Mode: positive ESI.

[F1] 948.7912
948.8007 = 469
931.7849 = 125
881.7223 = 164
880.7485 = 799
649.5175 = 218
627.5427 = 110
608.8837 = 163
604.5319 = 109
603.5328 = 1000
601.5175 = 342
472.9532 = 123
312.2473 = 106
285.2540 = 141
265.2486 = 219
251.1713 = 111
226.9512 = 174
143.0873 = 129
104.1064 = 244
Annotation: Low-mass fragments fit 104.1064 C5H14NO+. Often a marker: 104.1064 (choline); isomers are possible.

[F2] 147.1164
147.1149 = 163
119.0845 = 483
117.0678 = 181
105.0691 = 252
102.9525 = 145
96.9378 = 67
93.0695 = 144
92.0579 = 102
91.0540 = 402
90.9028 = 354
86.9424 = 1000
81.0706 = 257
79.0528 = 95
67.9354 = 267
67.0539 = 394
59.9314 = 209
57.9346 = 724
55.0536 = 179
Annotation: Ion formula C11H15+; adduct and structure open. This scan alone may not settle the call. Much of the strong signal is not assigned to this ion.

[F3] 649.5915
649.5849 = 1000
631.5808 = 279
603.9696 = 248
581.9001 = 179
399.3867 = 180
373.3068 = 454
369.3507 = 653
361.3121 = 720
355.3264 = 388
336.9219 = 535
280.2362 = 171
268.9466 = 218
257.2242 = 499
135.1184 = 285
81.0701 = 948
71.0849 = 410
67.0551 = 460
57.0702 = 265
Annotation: Precursor loses H2O to 631.5808. Low-mass fragments fit 81.0701 C6H9+, 71.0849 C5H11+, 57.0702 C4H9+.

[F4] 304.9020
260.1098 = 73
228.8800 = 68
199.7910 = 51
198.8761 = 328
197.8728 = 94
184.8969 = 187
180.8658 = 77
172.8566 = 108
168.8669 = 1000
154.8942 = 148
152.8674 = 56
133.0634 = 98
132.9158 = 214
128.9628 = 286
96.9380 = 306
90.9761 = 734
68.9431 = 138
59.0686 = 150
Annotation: Reads as inorganic or metal-containing ion.

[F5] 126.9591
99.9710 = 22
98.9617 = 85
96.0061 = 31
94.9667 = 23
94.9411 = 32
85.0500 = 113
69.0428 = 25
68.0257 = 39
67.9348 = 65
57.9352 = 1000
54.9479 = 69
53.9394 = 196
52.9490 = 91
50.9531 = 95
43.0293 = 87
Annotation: Reads as inorganic or metal-containing ion.

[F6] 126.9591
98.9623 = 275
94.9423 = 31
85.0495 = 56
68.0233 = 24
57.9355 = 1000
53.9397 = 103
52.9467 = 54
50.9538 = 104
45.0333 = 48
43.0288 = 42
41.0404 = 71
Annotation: Reads as inorganic or metal-containing ion.

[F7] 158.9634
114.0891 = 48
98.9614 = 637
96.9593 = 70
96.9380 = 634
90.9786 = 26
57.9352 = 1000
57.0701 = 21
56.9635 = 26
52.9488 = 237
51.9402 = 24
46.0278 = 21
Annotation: Reads as inorganic or metal-containing ion.

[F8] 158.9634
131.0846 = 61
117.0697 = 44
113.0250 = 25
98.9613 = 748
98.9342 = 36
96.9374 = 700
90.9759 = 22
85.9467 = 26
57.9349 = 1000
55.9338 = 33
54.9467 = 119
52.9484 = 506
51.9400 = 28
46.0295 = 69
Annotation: Reads as inorganic or metal-containing ion.

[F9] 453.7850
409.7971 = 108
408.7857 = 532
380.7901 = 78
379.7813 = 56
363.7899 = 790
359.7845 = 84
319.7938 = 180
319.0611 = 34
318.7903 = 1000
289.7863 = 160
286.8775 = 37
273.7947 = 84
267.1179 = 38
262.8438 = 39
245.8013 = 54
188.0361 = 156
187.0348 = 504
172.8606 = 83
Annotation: Reads as inorganic or metal-containing ion.

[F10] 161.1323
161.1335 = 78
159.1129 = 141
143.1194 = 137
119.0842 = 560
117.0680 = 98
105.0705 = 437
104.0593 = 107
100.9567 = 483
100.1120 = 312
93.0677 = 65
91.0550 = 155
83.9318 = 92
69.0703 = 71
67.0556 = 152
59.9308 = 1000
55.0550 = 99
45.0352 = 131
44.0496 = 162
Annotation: Tentative composition C12H17+. The call may need more than this one scan. Much of the strong signal is not assigned to this ion.

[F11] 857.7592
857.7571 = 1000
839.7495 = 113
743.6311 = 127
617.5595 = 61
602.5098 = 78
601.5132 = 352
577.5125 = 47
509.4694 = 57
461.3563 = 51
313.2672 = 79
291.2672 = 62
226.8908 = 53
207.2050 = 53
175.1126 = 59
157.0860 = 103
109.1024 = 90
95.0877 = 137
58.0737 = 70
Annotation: Tentative composition C55H101O6+.

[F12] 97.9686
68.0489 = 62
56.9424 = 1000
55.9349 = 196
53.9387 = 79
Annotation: Reads as inorganic or metal-containing ion.

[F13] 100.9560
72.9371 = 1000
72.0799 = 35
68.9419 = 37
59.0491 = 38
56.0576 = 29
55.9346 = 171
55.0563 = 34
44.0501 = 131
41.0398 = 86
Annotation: Reads as inorganic or metal-containing ion.

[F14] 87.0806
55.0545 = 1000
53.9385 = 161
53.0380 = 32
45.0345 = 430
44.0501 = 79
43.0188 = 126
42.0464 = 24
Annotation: Tentative composition C5H11O+. The call may need more than this one scan.
Peak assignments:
- m/z 55.0545 C4H7+
Ranked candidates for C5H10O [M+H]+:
- 2-Pentanone, CCCC(C)=O, p=0.12
- Isovaleraldehyde, CC(C)CC=O, p=0.03
- none of these, p=0.85

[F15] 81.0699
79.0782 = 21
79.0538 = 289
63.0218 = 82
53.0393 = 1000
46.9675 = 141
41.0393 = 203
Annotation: Tentative composition C6H9+.
Peak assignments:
- m/z 53.0393 C4H5+
- m/z 41.0393 C3H5+

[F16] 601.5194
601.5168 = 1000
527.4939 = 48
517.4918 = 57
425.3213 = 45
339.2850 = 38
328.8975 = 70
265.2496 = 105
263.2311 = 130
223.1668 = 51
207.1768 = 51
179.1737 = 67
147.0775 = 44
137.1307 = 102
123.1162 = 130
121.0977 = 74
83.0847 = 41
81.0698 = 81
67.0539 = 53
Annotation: Tentative composition C39H69O4+.

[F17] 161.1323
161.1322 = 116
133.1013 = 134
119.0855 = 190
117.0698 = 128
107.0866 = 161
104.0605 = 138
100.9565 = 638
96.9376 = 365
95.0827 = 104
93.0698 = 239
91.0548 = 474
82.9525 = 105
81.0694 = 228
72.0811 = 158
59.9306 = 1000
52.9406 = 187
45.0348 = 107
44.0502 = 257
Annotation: Tentative composition C12H17+. Much of the strong signal is not assigned to this ion.

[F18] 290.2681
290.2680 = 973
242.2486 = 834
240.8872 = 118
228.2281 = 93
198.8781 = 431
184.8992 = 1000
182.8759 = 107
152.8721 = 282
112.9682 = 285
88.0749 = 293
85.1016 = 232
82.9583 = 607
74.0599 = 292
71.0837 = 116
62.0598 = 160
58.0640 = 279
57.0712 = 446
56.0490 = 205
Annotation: Tentative composition C16H36NO3+.

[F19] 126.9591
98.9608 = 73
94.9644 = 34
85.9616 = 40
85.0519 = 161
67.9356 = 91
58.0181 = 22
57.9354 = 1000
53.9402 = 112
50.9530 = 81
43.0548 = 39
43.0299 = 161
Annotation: Reads as inorganic or metal-containing ion.

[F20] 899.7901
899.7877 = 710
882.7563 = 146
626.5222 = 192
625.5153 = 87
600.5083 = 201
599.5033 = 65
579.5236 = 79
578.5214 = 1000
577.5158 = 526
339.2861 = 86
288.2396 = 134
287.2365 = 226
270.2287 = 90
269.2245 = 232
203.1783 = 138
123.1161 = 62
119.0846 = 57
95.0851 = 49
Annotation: Low-mass fragments fit 123.1161 C9H15+, 119.0846 C9H11+.

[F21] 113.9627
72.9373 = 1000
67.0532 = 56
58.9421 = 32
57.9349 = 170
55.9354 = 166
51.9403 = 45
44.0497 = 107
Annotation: Reads as inorganic or metal-containing ion.

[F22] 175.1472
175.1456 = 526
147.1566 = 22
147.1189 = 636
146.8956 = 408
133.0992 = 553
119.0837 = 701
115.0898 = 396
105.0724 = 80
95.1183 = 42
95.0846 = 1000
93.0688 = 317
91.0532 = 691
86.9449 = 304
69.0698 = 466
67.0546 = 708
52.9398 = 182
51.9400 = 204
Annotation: Precursor loses C3H6 to 133.0992, C4H8 to 119.0837. Low-mass fragments fit 69.0698 C5H9+, 67.0546 C5H7+.

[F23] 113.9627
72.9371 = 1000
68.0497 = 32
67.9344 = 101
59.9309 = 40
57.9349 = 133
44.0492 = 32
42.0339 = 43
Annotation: Reads as inorganic or metal-containing ion.

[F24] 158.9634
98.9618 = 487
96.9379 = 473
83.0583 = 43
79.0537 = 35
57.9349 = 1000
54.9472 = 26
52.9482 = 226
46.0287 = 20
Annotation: Reads as inorganic or metal-containing ion.

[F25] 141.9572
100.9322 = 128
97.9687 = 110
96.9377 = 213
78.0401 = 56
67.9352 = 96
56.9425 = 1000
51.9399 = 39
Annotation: Reads as inorganic or metal-containing ion.

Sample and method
Sample origin: Homo sapiens
MS platform: 6545 Q-TOF LC/MS
Title: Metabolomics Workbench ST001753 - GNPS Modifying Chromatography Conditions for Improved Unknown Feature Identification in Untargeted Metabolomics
